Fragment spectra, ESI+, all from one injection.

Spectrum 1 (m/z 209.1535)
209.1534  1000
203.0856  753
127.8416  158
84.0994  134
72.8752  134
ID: Tentative composition C13H21O2+. The spectrum may be mixed. RT 24.5 min. CE 21.

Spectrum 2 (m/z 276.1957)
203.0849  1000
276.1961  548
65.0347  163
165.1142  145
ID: Tentative composition C17H26NO2+. Some main peaks are unassigned, so the spectrum may be mixed. RT 24.5 min. CE 21.

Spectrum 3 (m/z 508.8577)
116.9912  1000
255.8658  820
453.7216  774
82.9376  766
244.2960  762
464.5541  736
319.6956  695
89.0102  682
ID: Reads as inorganic or metal-containing ion. Estimated probability 0.65. RT 24.8 min. CE 21.

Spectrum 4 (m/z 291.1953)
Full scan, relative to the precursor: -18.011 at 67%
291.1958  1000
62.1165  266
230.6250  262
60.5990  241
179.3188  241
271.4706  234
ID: Tentative composition C18H27O3+. Another ion of the same compound would help confirm this. RT 24.8 min. CE 21.

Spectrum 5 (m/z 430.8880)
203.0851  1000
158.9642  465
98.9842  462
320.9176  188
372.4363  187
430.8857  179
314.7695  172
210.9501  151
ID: Reads as inorganic or metal-containing ion. This scan alone may not settle the call. Estimated probability 0.78. The spectrum may be mixed. RT 24.8 min. CE 21.

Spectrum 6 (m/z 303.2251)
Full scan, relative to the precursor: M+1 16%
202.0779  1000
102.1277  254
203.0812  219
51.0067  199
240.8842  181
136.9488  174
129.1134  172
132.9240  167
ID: Not annotated. RT 24.9 min. CE 21.

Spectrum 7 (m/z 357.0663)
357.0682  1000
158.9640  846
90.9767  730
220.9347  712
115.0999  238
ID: Reads as inorganic or metal-containing ion. Estimated probability 0.65. The spectrum may be mixed. RT 24.9 min. CE 21.

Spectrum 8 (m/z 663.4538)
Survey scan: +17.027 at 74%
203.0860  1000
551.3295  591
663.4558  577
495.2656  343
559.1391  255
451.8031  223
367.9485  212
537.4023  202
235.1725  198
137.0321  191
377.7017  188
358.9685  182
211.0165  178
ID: Tentatively Tris(2,4-di-tert-butylphenyl)phosphate, CC(C)(C)c1ccc(OP(=O)(Oc2ccc(C(C)(C)C)cc2C(C)(C)C)Oc2ccc(C(C)(C)C)cc2C(C)(C)C)c(C(C)(C)C)c1 or a related isomer (C42H63O4P, [M+H]+). Estimated probability 0.51. RT 25.0 min. CE 21.
Possible structures for C42H63O4P [M+H]+ (probability): Tris(2,4-di-tert-butylphenyl)phosphate, CC(C)(C)c1ccc(OP(=O)(Oc2ccc(C(C)(C)C)cc2C(C)(C)C)Oc2ccc(C(C)(C)C)cc2C(C)(C)C)c(C(C)(C)C)c1 0.36; not listed 0.64
Peak formulas, by exact mass: 203.0860: C16H11+; 495.2656: C30H40O4P+; 551.3295: C34H48O4P+; 663.4558: precursor

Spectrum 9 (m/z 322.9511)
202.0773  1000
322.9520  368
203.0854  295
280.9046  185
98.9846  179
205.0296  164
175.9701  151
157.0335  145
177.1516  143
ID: Reads as inorganic or metal-containing ion. This scan alone may not settle the call. Estimated probability 0.78. RT 25.1 min. CE 21.

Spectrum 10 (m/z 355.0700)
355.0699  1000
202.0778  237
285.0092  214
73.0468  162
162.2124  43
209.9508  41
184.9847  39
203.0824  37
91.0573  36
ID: Reads as siloxane background ion. Estimated probability 0.95. RT 25.1 min. CE 21.

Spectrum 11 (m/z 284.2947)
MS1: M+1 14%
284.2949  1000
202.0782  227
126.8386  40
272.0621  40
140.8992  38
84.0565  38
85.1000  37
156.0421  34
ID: Tentative composition C18H38NO+. RT 25.1 min. CE 21.

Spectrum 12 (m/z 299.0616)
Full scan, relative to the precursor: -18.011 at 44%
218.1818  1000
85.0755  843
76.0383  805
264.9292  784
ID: Tentative composition C20H12OP+. May be an in-source fragment. RT 25.3 min. CE 21.

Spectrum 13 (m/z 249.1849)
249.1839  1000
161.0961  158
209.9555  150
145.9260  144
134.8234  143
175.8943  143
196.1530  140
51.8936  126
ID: Tentative composition C16H25O2+. RT 25.4 min. CE 21.

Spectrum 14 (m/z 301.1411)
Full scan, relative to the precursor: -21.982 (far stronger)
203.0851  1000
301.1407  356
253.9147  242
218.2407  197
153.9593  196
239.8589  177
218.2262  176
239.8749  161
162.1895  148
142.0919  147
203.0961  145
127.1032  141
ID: Tentative composition C16H22NaO4+. Another ion of the same compound would help confirm this. RT 25.4 min. CE 21.

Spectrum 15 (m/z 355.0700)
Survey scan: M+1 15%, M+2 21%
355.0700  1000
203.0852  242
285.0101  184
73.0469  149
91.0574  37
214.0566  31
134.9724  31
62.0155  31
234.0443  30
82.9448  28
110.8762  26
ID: Reads as siloxane background ion. Estimated probability 0.95. RT 25.5 min. CE 21.

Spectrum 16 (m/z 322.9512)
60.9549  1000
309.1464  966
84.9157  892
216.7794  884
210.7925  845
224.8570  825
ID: Reads as inorganic or metal-containing ion. Estimated probability 0.65. RT 25.6 min. CE 21.

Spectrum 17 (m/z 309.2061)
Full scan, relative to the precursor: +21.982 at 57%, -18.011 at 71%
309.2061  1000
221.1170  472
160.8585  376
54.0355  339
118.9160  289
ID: Tentative composition C18H29O4+. RT 26.1 min. CE 21.

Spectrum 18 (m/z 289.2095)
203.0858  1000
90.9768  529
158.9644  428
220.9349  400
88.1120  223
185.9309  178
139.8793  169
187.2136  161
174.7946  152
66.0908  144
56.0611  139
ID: Reads as inorganic or metal-containing ion. This scan alone may not settle the call. Estimated probability 0.78. The spectrum may be mixed. RT 26.3 min. CE 21.

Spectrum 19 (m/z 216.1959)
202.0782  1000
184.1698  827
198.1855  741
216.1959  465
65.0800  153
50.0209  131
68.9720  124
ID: The ion is C12H26NO2+. Estimated probability 0.98. RT 26.4 min. CE 21.
Peak formulas, by exact mass: 184.1698: C11H22NO+ (CH4O lost); 198.1855: C12H24NO+ (H2O lost); 216.1959: precursor

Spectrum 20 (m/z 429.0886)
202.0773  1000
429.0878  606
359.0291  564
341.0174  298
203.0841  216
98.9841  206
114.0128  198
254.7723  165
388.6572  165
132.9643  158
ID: Reads as siloxane background ion. This scan alone may not settle the call. Estimated probability 0.93. The spectrum may be mixed. RT 26.4 min. CE 21.

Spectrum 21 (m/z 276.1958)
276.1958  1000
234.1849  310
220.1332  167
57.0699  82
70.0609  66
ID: Likely formula C17H25NO2 ([M+H]+, ion C17H26NO2+). Estimated probability 0.70. RT 26.5 min. CE 21.
Peak formulas, by exact mass: 57.0699: C4H9+; 220.1332: C13H18NO2+ (C4H8 lost); 234.1849: C15H24NO+ (C2H2O lost); 276.1958: precursor

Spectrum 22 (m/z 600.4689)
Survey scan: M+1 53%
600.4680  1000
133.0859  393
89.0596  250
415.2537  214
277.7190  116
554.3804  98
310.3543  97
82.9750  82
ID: Likely Polidocanol, CCCCCCCCCCCCOCCOCCOCCOCCOCCOCCOCCOCCOCCO or a close isomer (C30H62O10, [M+NH4]+). Estimated probability 0.80. RT 26.7 min. CE 21.
Possible structures for C30H62O10 [M+NH4]+ (probability): Polidocanol, CCCCCCCCCCCCOCCOCCOCCOCCOCCOCCOCCOCCOCCO 0.80; not listed 0.20
Peak formulas, by exact mass: 89.0596: C4H9O2+; 133.0859: C6H13O3+; 415.2537: C18H39O10+; 600.4680: precursor

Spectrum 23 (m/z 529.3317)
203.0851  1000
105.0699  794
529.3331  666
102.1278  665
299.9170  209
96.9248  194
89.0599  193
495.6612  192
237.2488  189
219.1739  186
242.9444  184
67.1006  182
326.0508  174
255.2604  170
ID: Unassigned. RT 26.8 min. CE 21.

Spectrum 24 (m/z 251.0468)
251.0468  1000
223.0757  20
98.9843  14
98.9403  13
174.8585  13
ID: Reads as inorganic or metal-containing ion. Estimated probability 0.65. RT 26.8 min. CE 21.

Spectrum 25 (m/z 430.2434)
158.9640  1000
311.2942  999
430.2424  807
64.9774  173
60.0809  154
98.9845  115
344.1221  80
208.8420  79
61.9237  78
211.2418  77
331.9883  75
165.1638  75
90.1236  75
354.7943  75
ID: No annotation. The spectrum may be mixed. RT 26.9 min. CE 21.

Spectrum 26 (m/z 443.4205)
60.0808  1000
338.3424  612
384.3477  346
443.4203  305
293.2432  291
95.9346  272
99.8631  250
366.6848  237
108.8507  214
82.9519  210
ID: Mass differences fit C3H9N to 384.3477. Formula candidates: C26H55N2O3+ (44% of fragment height). RT 27.0 min. CE 21.

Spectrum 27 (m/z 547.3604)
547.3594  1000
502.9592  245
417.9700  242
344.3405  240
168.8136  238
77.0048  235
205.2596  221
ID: Tentative composition C27H56KO8+. Another ion of the same compound would help confirm this. RT 27.0 min. CE 21.

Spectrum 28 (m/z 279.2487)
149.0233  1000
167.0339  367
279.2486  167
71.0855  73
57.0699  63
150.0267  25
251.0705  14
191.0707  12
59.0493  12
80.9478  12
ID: Unassigned. The spectrum may be mixed. RT 27.0 min. CE 21.

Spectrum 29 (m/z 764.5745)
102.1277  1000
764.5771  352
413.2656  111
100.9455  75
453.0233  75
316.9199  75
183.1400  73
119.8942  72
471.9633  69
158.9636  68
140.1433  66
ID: Unassigned. RT 27.3 min. CE 21.

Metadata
Species: Homo sapiens; human cytomegalovirus
Acquired on: Thermo Orbitrap Exploris 240
Preparation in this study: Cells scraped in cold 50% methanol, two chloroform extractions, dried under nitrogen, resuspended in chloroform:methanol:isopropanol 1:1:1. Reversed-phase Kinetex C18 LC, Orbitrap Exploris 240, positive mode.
Sample: treatment: HCMV infection with vehicle (water); time: 72 hours post infection; method: positive mode, reversed phase C18; strain: primary human foreskin fibroblasts (HFF); material: cultured primary fibroblast cells
Dataset: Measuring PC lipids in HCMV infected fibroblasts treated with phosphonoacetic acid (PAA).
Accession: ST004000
